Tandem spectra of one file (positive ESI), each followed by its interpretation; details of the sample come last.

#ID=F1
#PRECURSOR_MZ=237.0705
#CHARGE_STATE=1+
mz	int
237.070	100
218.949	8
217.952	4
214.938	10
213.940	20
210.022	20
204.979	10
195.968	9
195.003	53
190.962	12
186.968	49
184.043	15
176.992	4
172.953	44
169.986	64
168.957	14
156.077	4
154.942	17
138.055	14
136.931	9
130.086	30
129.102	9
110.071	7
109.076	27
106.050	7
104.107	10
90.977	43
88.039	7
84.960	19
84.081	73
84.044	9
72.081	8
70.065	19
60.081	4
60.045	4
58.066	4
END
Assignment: Small ions: 109.076 C6H9N2+, 106.050 C3H8NO3+, 88.039 C3H6NO2+, 84.081 C5H10N+, 84.044 C4H6NO+, 72.081 C4H10N+, 70.065 C4H8N+, 60.045 C2H6NO+, 58.066 C3H8N+. Often a marker: 84.081 (lysine or pipecolate immonium), 70.065 (proline immonium); isomers are possible. It comes off at 0.2 min.

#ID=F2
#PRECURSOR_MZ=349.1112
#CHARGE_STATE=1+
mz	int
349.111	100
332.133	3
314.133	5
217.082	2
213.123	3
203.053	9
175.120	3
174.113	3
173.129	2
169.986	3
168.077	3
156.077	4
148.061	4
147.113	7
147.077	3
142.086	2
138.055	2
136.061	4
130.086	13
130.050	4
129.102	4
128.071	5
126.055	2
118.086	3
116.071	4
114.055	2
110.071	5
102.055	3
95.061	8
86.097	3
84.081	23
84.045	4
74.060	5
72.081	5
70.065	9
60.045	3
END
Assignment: Mass differences fit C6H10O4 to 203.053. Small ions: 130.050 C5H8NO3+, 118.086 C5H12NO2+, 116.071 C5H10NO2+, 114.055 C5H8NO2+, 102.055 C4H8NO2+, 95.061 C5H7N2+, 86.097 C5H12N+, 84.081 C5H10N+, 84.045 C4H6NO+, 74.060 C3H8NO+, 72.081 C4H10N+, 70.065 C4H8N+, 60.045 C2H6NO+. Often a marker: 84.081 (lysine or pipecolate immonium), 84.045 (glutamate or glutamine fragment), 70.065 (proline immonium); isomers are possible. It comes off at 0.3 min.

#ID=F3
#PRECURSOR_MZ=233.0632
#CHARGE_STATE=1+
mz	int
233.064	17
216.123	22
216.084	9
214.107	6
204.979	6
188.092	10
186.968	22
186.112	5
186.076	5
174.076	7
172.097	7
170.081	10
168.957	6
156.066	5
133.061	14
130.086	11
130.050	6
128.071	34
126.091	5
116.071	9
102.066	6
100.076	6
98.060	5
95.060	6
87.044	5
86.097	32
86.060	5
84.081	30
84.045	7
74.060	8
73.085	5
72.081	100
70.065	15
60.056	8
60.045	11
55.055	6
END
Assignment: Small ions: 130.050 C5H8NO3+, 95.060 C5H7N2+, 87.044 C4H7O2+, 84.045 C4H6NO+, 74.060 C3H8NO+, 70.065 C4H8N+, 60.045 C2H6NO+, 55.055 C4H7+. Often a marker: 70.065 (proline immonium); isomers are possible. It comes off at 0.3 min.

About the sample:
Organism or sample type: Mus musculus
Mass spectrometer: Q Exactive
Preparation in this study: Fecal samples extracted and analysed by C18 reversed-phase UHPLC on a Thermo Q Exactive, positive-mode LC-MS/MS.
Material: feces
Treatment: control (no sleep disruption)
Time: day 4 of sleep disruption
Medium: regular chow diet
Method: C18 RP UHPLC, Q Exactive, positive mode
Latitude and longitude as deposited: 42.06 N, 87.67 W
Strain: C57BL/6N
Dataset: ONR MouseStudy
